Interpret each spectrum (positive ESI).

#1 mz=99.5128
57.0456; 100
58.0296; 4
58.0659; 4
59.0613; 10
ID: No confident formula. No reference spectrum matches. Observed at 14.0 min.

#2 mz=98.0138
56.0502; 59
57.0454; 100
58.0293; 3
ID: No confident formula. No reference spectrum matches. Observed at 14.0 min.

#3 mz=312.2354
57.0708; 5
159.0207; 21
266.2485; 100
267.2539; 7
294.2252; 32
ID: Tentative composition C18H34NOS+. (p = 0.78). Observed at 14.1 min.
Fragment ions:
294.2252 = C18H32NS+
266.2485 = C17H32NO+
57.0708 = C4H9+

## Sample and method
Organism or sample type: Equus caballus
Material: blood plasma
Method: dd-MS2 acquisition
Data set: Metabolomics Workbench ST000244 - GNPS - Metabolomic Diagnosis in Horse
Tags: Metabolomics Workbench, ST000244, comparison
Repository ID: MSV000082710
